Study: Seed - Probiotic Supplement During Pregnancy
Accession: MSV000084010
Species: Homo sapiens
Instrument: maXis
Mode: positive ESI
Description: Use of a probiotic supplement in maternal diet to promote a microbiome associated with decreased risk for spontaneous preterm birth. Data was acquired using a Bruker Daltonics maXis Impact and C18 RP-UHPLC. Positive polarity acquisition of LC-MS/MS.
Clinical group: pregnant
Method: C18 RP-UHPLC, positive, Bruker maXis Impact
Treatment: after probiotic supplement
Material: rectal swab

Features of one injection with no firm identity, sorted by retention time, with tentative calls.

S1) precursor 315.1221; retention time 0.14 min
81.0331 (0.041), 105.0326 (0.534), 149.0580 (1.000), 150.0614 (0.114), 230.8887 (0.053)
Tentative composition C18H19O5+. This scan alone may not settle the call. Some main peaks are unassigned, so the spectrum may be mixed.

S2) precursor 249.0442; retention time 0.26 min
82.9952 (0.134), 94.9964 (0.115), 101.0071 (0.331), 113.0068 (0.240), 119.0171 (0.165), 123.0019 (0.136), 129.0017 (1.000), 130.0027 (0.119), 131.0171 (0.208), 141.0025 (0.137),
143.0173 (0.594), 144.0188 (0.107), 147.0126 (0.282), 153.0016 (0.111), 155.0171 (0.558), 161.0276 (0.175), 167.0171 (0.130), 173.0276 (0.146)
Formula candidates: C10H9N4O2S+ 0.69. The first would be C10H8N4O2S as [M+H]+. Under C10H9N4O2S+: peaks explained: 167.0171 C8H7O2S+, 155.0171 C7H7O2S+, 153.0016 C7H5O2S+, 143.0173 C6H7O2S+, 141.0025 C6H5O2S+, 129.0017 C5H5O2S+, 123.0019 C5H3N2S+, 113.0068 C5H5OS+, 101.0071 C4H5OS+, 94.9964 C5H3S+, 82.9952 C4H3S+.

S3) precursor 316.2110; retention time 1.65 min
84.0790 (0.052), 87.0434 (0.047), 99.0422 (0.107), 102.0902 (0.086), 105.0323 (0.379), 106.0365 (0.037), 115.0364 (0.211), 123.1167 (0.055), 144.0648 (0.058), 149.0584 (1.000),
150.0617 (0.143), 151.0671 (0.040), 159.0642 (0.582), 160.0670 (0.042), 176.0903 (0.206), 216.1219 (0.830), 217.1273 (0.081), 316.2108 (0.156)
[M+H]+ of C16H29NO5; a weak lead is COC(=O)CCC(=O)OCCN1C(C)(C)CC(O)CC1(C)C or something close to it.
Structure candidates for C16H29NO5 [M+H]+, most likely first: COC(=O)CCC(=O)OCCN1C(C)(C)CC(O)CC1(C)C 41% | C=C(CC(=O)OC)OOCCN1C(C)(C)CC(O)CC1(C)C 7% | COC(=O)CCC(=O)OCCN1C(C)(C)CCC(O)C1(C)C 5% | other 47%
Assigned peaks: 87.0434: C4H7O2+ | 102.0902: C5H12NO+ | 105.0323: C7H5O+ | 123.1167: C9H15+ | 144.0648: C6H10NO3+ | 149.0584: C9H9O2+ | 159.0642: C7H11O4+ | 176.0903: C7H14NO4+ | 216.1219: C10H18NO4+ | 316.2108: precursor

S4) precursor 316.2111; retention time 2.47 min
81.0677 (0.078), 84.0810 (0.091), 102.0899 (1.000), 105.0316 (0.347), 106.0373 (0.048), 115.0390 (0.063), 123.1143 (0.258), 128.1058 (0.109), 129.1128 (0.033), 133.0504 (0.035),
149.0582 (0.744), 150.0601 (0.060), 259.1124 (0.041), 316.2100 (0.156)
C16H30NO5+; most likely C16H29NO5 as [M+H]+. No structure assigned.
Structure candidates for C16H29NO5 [M+H]+, most likely first: COC(=O)CCC(=O)OCCN1C(C)(C)CC(O)CC1(C)C 21% | COC(=O)CCC(=O)OC1CC(C)(C)N(CCO)C(C)(C)C1 (in silico) 6% | other 73%
Assigned peaks: 84.0810: C5H10N+ | 102.0899: C5H12NO+ | 115.0390: C5H7O3+ | 128.1058: C7H14NO+ | 149.0582: C9H9O2+ | 316.2100: precursor

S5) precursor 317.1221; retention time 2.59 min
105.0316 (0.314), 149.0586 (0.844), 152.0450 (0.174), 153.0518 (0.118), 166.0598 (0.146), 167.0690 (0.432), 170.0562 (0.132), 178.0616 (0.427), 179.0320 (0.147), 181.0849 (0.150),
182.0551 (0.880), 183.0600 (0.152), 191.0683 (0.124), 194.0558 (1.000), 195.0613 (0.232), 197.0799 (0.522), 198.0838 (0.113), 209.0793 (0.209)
C14H21O8+; most likely C14H20O8 as [M+H]+. No structure assigned. This scan alone may not settle the call.
Assigned peaks: 149.0586: C9H9O2+ | 167.0690: C9H11O3+ | 181.0849: C10H13O3+ | 191.0683: C11H11O3+ | 197.0799: C10H13O4+ | 209.0793: C11H13O4+

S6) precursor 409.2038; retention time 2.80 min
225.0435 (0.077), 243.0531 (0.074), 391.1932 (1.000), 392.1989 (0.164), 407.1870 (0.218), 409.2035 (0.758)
Precursor loses H2O to 391.1932. Formula candidates: C26H25N4O+ 0.33.

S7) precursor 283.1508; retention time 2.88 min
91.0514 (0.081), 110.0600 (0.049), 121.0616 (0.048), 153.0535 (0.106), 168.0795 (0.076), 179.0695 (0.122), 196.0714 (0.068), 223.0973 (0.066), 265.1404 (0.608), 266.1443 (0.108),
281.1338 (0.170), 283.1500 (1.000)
Tentative composition C13H24NaO5+.
Assigned peaks: 121.0616: C6H10NaO+ | 265.1404: C13H22NaO4+ loss of H2O | 283.1500: precursor

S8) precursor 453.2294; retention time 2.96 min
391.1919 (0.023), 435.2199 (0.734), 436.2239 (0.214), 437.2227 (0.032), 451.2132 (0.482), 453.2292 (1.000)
Precursor loses H2O to 435.2199. Formula candidates: C25H34NaO6+ 0.20.

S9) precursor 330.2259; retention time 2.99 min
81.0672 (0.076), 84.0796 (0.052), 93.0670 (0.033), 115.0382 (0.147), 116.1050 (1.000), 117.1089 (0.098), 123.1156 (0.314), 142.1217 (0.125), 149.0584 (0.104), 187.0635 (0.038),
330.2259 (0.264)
Tentative composition C17H32NO5+. This scan alone may not settle the call.

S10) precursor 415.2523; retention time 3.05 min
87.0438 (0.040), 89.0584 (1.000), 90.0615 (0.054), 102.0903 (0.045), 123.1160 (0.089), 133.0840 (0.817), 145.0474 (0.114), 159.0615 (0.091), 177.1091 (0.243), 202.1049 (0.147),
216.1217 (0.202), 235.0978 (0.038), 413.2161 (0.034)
The ion is C18H39O10+. This scan alone may not settle the call. Some main peaks are unassigned, so the spectrum may be mixed.

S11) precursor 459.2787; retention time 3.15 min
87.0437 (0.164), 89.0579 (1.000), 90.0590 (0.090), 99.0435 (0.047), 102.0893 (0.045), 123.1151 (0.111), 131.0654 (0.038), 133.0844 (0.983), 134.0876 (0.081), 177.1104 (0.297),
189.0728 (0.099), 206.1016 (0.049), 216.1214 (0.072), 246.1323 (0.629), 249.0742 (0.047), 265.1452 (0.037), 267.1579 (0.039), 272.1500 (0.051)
Tentative composition C20H43O11+. This scan alone may not settle the call. Some main peaks are unassigned, so the spectrum may be mixed.

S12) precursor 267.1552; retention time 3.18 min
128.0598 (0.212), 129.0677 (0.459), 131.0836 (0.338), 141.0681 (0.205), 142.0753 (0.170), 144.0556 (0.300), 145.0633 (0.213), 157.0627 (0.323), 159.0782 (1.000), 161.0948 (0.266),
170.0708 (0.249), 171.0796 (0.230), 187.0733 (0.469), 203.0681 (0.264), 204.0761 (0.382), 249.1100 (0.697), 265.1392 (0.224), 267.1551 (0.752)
Tentative composition C13H24NaO4+. This scan alone may not settle the call.

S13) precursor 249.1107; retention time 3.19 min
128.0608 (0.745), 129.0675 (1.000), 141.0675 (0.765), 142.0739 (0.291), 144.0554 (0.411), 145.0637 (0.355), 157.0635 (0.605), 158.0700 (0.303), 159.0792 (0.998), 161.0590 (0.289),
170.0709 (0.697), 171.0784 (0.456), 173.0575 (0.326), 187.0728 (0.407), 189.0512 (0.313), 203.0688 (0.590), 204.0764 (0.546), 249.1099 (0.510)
The ion is C14H17O4+.
Assigned peaks: 145.0637: C10H9O+ | 157.0635: C11H9O+ loss of C3H8O3 | 159.0792: C11H11O+ loss of C3H6O3 | 161.0590: C10H9O2+ loss of C4H8O2 | 203.0688: C12H11O3+ loss of C2H6O | 249.1099: precursor

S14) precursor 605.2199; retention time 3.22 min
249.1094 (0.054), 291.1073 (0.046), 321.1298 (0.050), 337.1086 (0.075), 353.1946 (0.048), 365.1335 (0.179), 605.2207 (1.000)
[M+Na]+ of C28H38O13; a weak lead is Lyoniresinol 9'-glucoside, COc1cc(C2c3c(cc(OC)c(O)c3OC)CC(CO)C2COC2OC(CO)C(O)C(O)C2O)cc(OC)c1O or something close to it. This scan alone may not settle the call.
Structure candidates for C28H38O13 [M+Na]+, most likely first: Lyoniresinol 9'-glucoside, COc1cc(C2c3c(cc(OC)c(O)c3OC)CC(CO)C2COC2OC(CO)C(O)C(O)C2O)cc(OC)c1O 60% | Lyoniresinol 9-glucoside, COc1cc(C2c3c(cc(OC)c(O)c3OC)CC(COC3OC(CO)C(O)C(O)C3O)C2CO)cc(OC)c1O 10% | other 30%
Assigned peaks: 249.1094: C12H18NaO4+ | 605.2207: precursor

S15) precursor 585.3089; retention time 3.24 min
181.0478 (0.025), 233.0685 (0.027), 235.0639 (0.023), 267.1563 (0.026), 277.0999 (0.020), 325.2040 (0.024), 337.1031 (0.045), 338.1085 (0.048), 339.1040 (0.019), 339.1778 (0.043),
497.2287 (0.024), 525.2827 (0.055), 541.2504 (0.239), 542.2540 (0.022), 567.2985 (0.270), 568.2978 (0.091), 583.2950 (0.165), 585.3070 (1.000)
Precursor loses H2O to 567.2985, C2H4O2 to 525.2827.

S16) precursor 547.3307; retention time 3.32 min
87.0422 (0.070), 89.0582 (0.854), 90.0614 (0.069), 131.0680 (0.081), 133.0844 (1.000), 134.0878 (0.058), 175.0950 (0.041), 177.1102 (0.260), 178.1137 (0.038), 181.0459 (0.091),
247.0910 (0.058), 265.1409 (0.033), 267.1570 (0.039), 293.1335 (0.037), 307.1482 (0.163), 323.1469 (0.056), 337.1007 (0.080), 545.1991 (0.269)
[M+H]+ of C24H50O13, probably dodecaethylene glycol, OCCOCCOCCOCCOCCOCCOCCOCCOCCOCCOCCOCCO. Likely class: Organooxygen compounds. This scan alone may not settle the call.
Structure candidates for C24H50O13 [M+H]+, most likely first: dodecaethylene glycol, OCCOCCOCCOCCOCCOCCOCCOCCOCCOCCOCCOCCO 77% | OCCOCCOCCOCCOCCOCCCCOCCOCCOCCOCCOCCOO 4% | other 19%
Assigned peaks: 89.0582: C4H9O2+ | 133.0844: C6H13O3+ | 175.0950: C8H15O4+ | 337.1007: C9H21O13+

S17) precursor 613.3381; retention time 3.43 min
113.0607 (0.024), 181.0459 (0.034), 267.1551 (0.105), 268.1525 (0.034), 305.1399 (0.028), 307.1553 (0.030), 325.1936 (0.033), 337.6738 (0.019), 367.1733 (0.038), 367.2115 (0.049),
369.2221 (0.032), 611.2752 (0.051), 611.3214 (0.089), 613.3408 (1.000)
Tentatively HO-PEG13-OH, OCCOCCOCCOCCOCCOCCOCCOCCOCCOCCOCCOCCOCCO (C26H54O14, [M+Na]+). Another ion of the same compound would help confirm this.
Assigned peaks: 113.0607: C6H9O2+ | 613.3408: precursor

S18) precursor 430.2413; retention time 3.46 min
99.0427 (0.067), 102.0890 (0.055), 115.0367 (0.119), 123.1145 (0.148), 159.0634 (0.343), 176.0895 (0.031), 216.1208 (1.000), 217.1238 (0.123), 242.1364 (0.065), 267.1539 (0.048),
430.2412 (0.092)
C21H36NO8+; most likely C21H35NO8 as [M+H]+. No structure assigned. This scan alone may not settle the call.
Structure candidates for C21H35NO8 [M+H]+, most likely first: COC(=O)CCC(=O)OCCN1C(C)(C)CC(OC(=O)CCC(=O)OC)CC1(C)C 25% | CC1(C)CC(OC(=O)CCCC(=O)O)CC(C)(C)N1CCOC(=O)CCCC(=O)O (in silico) 5% | other 70%
Assigned peaks: 99.0427: C5H7O2+ | 216.1208: C10H18NO4+ | 242.1364: C12H20NO4+ | 430.2412: precursor

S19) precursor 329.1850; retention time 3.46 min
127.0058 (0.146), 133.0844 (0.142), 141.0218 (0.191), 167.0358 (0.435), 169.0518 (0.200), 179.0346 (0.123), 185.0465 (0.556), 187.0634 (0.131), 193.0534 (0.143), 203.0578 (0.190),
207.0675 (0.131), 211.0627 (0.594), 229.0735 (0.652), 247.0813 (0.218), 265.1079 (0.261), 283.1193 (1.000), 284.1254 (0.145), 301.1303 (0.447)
Likely metal adduct ion.

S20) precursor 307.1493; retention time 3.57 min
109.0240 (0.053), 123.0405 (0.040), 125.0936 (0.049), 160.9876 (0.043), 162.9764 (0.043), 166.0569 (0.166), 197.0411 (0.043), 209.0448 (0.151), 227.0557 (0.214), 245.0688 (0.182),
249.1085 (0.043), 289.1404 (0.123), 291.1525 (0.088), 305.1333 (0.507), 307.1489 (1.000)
Tentative composition C15H24NaO5+. This scan alone may not settle the call.

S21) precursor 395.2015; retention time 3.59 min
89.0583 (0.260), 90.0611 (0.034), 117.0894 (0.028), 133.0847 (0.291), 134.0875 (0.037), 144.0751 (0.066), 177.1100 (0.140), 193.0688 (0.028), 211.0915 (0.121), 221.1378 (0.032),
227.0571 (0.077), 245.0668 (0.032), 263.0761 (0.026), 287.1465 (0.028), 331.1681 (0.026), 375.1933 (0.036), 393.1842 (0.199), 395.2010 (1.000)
[M+Na]+ of C19H32O7; a weak lead is Megastigm-5-en-4-one 9-glucoside, CC1=C(CCC(C)OC2OC(CO)C(O)C(O)C2O)C(C)(C)CCC1=O or something close to it. Another ion of the same compound would help confirm this.
Assigned peaks: 89.0583: C4H9O2+ | 117.0894: C6H13O2+ | 133.0847: C6H13O3+ | 193.0688: C7H13O6+ | 221.1378: C10H21O5+ | 227.0571: C10H11O6+ | 245.0668: C10H13O7+ | 395.2010: precursor

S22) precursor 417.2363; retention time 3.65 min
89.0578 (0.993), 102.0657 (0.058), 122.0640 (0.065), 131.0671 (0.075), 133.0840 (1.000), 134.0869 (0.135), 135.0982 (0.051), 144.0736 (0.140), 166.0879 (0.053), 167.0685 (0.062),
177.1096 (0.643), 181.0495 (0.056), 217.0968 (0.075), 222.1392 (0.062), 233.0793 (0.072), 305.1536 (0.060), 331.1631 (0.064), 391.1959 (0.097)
Likely magnesium adduct ion: MgC13H37N4O9+.

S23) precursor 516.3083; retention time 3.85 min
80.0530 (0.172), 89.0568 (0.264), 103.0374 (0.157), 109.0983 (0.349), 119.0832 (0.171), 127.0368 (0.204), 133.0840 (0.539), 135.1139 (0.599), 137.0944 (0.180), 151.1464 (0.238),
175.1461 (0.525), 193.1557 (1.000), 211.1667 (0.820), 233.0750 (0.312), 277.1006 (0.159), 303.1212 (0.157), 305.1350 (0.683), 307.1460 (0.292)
Tentative composition C22H46NO12+. This spectrum alone may not be enough to confirm it. Some main peaks are unassigned, so the spectrum may be mixed.

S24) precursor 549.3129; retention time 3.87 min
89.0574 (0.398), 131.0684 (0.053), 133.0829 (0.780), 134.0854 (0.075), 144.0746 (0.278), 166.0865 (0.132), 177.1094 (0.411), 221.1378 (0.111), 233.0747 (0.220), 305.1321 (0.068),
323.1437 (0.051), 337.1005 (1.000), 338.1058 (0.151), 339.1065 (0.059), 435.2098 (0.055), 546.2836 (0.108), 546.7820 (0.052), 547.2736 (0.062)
Tentative composition C23H49O14+. This scan alone may not settle the call. Some main peaks are unassigned, so the spectrum may be mixed.

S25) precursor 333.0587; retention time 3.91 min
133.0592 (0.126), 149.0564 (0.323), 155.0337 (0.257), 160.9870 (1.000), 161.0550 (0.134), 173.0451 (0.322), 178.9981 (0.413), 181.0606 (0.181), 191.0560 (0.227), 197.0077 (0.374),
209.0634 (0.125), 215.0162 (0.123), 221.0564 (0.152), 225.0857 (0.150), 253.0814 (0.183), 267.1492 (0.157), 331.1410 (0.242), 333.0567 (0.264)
Formula candidates: C10H14N4O7P+ 0.30.
